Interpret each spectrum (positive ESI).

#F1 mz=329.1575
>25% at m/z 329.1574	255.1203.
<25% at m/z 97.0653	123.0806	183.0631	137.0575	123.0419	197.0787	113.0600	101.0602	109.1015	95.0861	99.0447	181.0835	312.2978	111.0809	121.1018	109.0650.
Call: Ion formula probably C14H26NaO7+. Another ion of the same compound would help confirm this. It comes off at 7.4 min.

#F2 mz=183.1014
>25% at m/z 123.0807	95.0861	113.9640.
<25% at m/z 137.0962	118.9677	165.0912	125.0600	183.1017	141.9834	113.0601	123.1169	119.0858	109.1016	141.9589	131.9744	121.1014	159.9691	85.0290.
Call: Mass differences fit H2O to 165.0912, CH2O2 + H2O to 119.0858. Assigned ions: 165.0912 C10H13O2+, 95.0861 C7H11+. Likely formula C10H14O3 ([M+H]+, ion C10H15O3+). It comes off at 7.4 min.

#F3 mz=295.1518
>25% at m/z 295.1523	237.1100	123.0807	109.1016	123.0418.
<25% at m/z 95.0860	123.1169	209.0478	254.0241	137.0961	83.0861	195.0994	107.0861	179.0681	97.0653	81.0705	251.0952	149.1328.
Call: Assigned ions: 237.1100 C11H18NaO4+, 109.1016 C8H13+, 95.0860 C7H11+. Likely formula C14H24O5 ([M+Na]+, ion C14H24NaO5+). It comes off at 7.4 min.

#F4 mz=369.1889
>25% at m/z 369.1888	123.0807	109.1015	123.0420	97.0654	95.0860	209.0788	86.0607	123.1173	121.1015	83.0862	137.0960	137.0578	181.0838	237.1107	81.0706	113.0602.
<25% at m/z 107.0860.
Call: Likely formula C17H30O7 ([M+Na]+, ion C17H30NaO7+). This scan alone may not settle the call. It comes off at 7.4 min.

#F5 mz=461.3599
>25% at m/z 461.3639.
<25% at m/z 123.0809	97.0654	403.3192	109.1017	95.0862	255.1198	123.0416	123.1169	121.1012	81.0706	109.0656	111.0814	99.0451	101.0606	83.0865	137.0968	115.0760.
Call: Ion formula probably C27H50NaO4+. Another ion of the same compound would help confirm this. It comes off at 7.5 min.

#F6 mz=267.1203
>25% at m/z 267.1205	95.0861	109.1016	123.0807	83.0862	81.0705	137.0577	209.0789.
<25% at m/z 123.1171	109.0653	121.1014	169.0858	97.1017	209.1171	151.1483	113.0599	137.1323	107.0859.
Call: Fragment formulas: 109.1016 C8H13+, 95.0861 C7H11+, 83.0862 C6H11+, 81.0705 C6H9+. Likely formula C12H20O5 ([M+Na]+, ion C12H20NaO5+). It comes off at 7.5 min.

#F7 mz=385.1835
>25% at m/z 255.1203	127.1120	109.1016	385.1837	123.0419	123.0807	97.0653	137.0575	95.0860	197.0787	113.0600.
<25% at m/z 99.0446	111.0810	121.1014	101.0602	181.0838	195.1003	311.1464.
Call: Ion formula probably C17H30NaO8+. Another ion of the same compound would help confirm this. It comes off at 7.5 min.

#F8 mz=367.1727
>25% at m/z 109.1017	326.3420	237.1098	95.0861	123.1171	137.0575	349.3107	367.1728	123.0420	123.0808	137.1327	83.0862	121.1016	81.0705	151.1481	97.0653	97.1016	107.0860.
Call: Ion formula probably C17H28NaO7+. This scan alone may not settle the call. It comes off at 7.5 min.

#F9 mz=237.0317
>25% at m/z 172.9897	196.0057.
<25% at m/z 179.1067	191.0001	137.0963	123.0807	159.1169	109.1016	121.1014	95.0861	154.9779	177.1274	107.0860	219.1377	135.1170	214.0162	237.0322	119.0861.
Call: Reads as iron adduct ion (FeC9H13N2O2+). It comes off at 7.5 min.

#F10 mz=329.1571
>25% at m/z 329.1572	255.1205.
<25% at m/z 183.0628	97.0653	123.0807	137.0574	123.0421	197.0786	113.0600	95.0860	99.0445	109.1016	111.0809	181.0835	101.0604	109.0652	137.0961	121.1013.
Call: Ion formula probably C14H26NaO7+. Another ion of the same compound would help confirm this. It comes off at 7.5 min.

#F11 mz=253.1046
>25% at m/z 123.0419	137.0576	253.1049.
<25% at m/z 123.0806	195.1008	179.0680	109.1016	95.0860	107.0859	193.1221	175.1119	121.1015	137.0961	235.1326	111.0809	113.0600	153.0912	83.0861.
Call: Fragment formulas: 195.1008 C9H16NaO3+, 137.0576 C6H10NaO2+. Ion formula probably C11H18NaO5+. It comes off at 7.5 min.

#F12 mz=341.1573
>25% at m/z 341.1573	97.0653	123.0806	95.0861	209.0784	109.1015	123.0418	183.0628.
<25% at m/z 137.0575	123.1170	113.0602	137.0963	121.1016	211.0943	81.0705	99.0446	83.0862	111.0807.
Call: Fragment formulas: 209.0784 C9H14NaO4+, 109.1015 C8H13+, 97.0653 C6H9O+, 95.0861 C7H11+. Likely formula C15H26O7 ([M+Na]+, ion C15H26NaO7+). It comes off at 7.5 min.

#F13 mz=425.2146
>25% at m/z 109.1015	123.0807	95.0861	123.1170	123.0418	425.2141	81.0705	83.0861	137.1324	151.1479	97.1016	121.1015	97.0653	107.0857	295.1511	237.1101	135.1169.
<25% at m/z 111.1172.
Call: Fragments: 109.1015 C8H13+, 95.0861 C7H11+, 83.0861 C6H11+, 81.0705 C6H9+. Likely formula C20H34O8 ([M+Na]+, ion C20H34NaO8+). It comes off at 7.5 min.

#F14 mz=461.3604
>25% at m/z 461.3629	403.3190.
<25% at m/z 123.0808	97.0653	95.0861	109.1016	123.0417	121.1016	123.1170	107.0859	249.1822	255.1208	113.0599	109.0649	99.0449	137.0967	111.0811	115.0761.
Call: Fragments with one fitting formula: 113.0599 C6H9O2+, 111.0811 C7H11O+, 109.1016 C8H13+, 109.0649 C7H9O+, 107.0859 C8H11+, 99.0449 C5H7O2+, 97.0653 C6H9O+, 95.0861 C7H11+. It comes off at 7.6 min.

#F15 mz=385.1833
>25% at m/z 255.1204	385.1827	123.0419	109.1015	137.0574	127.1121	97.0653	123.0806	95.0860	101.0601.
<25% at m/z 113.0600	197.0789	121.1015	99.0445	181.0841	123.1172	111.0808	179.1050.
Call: Ion formula probably C17H30NaO8+. Another ion of the same compound would help confirm this. It comes off at 7.6 min.

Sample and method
Mass spectrometer: Q Exactive
Sample metadata: run type: blank; method: C18 reverse phase, ESI positive, Q Exactive, microflow
Title: 09182020 Mouse diet study microflow
